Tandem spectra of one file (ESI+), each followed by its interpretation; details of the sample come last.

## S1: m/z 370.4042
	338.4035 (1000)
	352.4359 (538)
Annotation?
The ion is C24H52NO+. A better scan would help confirm this. Some main peaks are unassigned, so the spectrum may be mixed. tR 63.1 min.

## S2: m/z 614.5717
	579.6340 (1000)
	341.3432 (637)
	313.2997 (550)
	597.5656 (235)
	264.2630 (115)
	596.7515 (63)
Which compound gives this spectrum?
Best ion formula, uncertain: C37H76NO5+. A better scan would help confirm this. tR 63.3 min.

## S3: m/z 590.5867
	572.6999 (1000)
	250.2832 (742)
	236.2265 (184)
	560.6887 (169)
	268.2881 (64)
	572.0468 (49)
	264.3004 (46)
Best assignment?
The ion is C39H76NO2+. A better scan would help confirm this. Some main peaks are unassigned, so the spectrum may be mixed. tR 63.0 min.

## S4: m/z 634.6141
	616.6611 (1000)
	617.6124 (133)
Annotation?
The ion is C41H80NO3+. A better scan would help confirm this. Some main peaks are unassigned, so the spectrum may be mixed. tR 62.8 min.

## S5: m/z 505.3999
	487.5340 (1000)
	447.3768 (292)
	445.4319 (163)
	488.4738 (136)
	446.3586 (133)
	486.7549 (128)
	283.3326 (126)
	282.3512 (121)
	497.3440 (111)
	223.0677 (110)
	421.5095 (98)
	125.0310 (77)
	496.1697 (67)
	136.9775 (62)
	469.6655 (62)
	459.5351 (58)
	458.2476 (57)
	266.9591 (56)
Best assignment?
Best ion formula, uncertain: C30H53N2O4+. A better scan would help confirm this. Some main peaks are unassigned, so the spectrum may be mixed. tR 62.4 min.

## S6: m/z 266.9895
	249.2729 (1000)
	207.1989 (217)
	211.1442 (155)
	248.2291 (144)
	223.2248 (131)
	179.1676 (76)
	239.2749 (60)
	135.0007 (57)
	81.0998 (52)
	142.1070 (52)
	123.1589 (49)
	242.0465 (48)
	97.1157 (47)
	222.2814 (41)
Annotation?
Reads as inorganic or metal-containing ion. A better scan would help confirm this. tR 63.2 min.

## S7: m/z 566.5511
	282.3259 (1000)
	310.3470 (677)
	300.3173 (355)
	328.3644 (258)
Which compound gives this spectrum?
Best ion formula, uncertain: C36H72NO3+. A better scan would help confirm this. tR 61.7 min.

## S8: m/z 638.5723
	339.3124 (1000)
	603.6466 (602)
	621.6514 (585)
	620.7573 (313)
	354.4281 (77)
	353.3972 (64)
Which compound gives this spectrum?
Reads as inorganic or metal-containing ion. tR 61.5 min.

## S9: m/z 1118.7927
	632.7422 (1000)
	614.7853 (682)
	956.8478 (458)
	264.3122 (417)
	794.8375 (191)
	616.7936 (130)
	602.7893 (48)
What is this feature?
The ion is C60H112NO17+. A better scan would help confirm this. Some main peaks are unassigned, so the spectrum may be mixed. tR 61.6 min.

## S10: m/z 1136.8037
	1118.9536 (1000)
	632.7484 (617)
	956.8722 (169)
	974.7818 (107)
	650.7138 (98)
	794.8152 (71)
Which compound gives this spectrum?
Best ion formula, uncertain: C60H114NO18+. This ion alone may not settle the call. Some main peaks are unassigned, so the spectrum may be mixed. tR 61.5 min.

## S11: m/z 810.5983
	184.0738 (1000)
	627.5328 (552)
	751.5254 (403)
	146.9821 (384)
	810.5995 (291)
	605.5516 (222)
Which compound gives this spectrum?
Tentatively the lipid PC 38:4 (C46H84NO8P, [M+H]+). A better scan would help confirm this. tR 61.5 min.
Peak formulas, by exact mass: 184.0738 C5H15NO4P+; 605.5516 C39H73O4+; 627.5328 C41H71O4+ loss of C5H14NO4P; 751.5254 C43H76O8P+ loss of C3H9N; 810.5995 C46H85NO8P+ (precursor)

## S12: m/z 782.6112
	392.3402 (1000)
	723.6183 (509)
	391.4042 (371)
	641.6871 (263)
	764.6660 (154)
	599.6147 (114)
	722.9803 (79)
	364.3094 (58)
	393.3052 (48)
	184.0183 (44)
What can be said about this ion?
Best ion formula, uncertain: C45H85NO7P+. A better scan would help confirm this. tR 62.8 min.

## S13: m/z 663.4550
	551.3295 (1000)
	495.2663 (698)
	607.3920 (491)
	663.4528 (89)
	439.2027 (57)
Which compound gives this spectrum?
Likely Tris(2,4-di-tert-butylphenyl)phosphate, CC(C)(C)c1ccc(OP(=O)(Oc2ccc(C(C)(C)C)cc2C(C)(C)C)Oc2ccc(C(C)(C)C)cc2C(C)(C)C)c(C(C)(C)C)c1 (C42H63O4P, [M+H]+). tR 63.3 min.
Peak formulas, by exact mass: 439.2027 C26H32O4P+; 495.2663 C30H40O4P+ loss of C12H24; 551.3295 C34H48O4P+ loss of C8H16; 607.3920 C38H56O4P+ loss of C4H8; 663.4528 C42H64O4P+ (precursor)
Possible structures for C42H63O4P [M+H]+ (probability): Tris(2,4-di-tert-butylphenyl)phosphate, CC(C)(C)c1ccc(OP(=O)(Oc2ccc(C(C)(C)C)cc2C(C)(C)C)Oc2ccc(C(C)(C)C)cc2C(C)(C)C)c(C(C)(C)C)c1, p=80%; tris(3,5-ditert-butylphenyl) phosphate, CC(C)(C)c1cc(OP(=O)(Oc2cc(C(C)(C)C)cc(C(C)(C)C)c2)Oc2cc(C(C)(C)C)cc(C(C)(C)C)c2)cc(C(C)(C)C)c1, p=4%; something else, p=16%

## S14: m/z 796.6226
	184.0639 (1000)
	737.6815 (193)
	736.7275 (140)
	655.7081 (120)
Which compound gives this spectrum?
Best ion formula, uncertain: C46H87NO7P+. tR 62.3 min.

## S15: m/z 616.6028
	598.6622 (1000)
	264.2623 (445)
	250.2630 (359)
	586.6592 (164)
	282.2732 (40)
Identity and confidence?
The ion is C41H78NO2+. A better scan would help confirm this. Some main peaks are unassigned, so the spectrum may be mixed. tR 62.8 min.

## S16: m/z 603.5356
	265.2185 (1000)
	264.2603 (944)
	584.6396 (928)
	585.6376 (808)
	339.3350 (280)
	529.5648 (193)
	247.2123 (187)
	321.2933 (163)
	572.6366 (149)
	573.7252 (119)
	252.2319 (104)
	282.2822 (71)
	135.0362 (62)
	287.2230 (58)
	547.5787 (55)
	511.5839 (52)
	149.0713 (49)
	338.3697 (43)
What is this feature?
Best ion formula, uncertain: C39H71O4+. A better scan would help confirm this. Some main peaks are unassigned, so the spectrum may be mixed. tR 61.6 min.

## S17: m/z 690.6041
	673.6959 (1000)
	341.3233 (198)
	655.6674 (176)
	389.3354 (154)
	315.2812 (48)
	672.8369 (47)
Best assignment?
Best ion formula, uncertain: C43H80NO5+. Some main peaks are unassigned, so the spectrum may be mixed. tR 63.3 min.

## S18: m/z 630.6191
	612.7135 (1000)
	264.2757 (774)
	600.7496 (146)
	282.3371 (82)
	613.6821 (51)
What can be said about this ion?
Best ion formula, uncertain: C42H80NO2+. Some main peaks are unassigned, so the spectrum may be mixed. tR 61.3 min.

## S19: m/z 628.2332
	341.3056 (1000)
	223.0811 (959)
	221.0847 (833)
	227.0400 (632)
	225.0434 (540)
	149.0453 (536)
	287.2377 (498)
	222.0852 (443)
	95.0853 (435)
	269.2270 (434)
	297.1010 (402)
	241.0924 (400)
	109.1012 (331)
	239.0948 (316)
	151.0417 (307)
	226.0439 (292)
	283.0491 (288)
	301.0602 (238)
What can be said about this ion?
Small ions: 109.1012 C8H13+, 95.0853 C7H11+. tR 61.7 min.

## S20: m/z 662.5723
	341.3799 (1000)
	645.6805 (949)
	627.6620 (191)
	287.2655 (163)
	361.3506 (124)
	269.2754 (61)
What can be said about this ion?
Best ion formula, uncertain: C41H76NO5+. A better scan would help confirm this. Some main peaks are unassigned, so the spectrum may be mixed. tR 61.7 min.

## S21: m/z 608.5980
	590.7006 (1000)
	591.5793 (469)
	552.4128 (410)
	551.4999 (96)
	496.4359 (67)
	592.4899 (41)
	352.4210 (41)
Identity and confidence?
Best ion formula, uncertain: C39H78NO3+. tR 63.0 min.

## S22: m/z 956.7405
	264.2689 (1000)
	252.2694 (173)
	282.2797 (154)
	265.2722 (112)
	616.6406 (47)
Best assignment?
Tentatively the lipid Hex2Cer 42:1;O2 (C54H103NO13, [M+H-H2O]+). tR 62.4 min.
Peak formulas, by exact mass: 252.2694 C17H34N+; 264.2689 C18H34N+; 282.2797 C18H36NO+; 616.6406 C42H82NO+

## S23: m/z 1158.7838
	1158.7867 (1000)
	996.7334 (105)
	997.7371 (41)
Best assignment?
Tentatively CCCCCCCCCCCCCC=CC(O)C(COC1OC(CO)C(O)C(OC2OC(CO)C(O)C(O)C2O)C1OC1OC(CO)C(O)C(O)C1O)NC(=O)CCCCCCCCCCCCCCCCCCCCCCC or a related isomer (C60H113NO18, [M+Na]+). tR 61.5 min.
Peak formulas, by exact mass: 996.7334 C54H103NNaO13+ loss of C6H10O5; 1158.7867 C60H113NNaO18+ (precursor)
Possible structures for C60H113NO18 [M+Na]+ (probability): CCCCCCCCCCCCCC=CC(O)C(COC1OC(CO)C(O)C(OC2OC(CO)C(O)C(O)C2O)C1OC1OC(CO)C(O)C(O)C1O)NC(=O)CCCCCCCCCCCCCCCCCCCCCCC, p=33%; CCCCCCCCCCCCCC=CC(O)C(COC1OC(COC2OC(CO)C(OC3OC(CO)C(O)C(O)C3O)C(O)C2O)C(O)C(O)C1O)NC(=O)CCCCCCCCCCCCCCCCCCCCCCC, p=9%; CCCCCCCCCCCCCC=CC(O)C(COC1OC(CO)C(OC2OC(CO)C(OC3OC(CO)C(O)C(O)C3O)C(O)C2O)C(O)C1O)NC(=O)CCCCCCCCCCCCCCCCCCCCCCC, p=7%; iGb3Cer d18:1/24:0, CCCCCCCCCCCCCC=CC(O)C(COC1OC(CO)C(OC2OC(CO)C(O)C(OC3OC(CO)C(O)C(O)C3O)C2O)C(O)C1O)NC(=O)CCCCCCCCCCCCCCCCCCCCCCC, p=5%; something else, p=46%

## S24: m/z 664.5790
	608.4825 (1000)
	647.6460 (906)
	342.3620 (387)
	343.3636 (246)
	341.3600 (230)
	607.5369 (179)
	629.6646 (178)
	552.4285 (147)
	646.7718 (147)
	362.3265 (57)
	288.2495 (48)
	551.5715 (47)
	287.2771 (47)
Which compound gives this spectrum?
Best ion formula, uncertain: C41H76NO5+. What was isolated is the M+2 isotope of that ion. tR 61.8 min.

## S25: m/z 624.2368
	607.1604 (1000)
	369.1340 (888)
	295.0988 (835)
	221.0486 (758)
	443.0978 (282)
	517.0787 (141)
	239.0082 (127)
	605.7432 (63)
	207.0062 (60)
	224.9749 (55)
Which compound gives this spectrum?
Reads as siloxane background ion. A better scan would help confirm this. tR 61.7 min.

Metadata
Organism: Homo sapiens
MS platform: LTQ Orbitrap Velos
This injection: method: lipidomics LC-MS/MS, positive mode, HSS T3, LTQ Orbitrap Velos; material: primary lung fibroblasts; treatment: icMERS-CoV infection; time: 24 h
Study: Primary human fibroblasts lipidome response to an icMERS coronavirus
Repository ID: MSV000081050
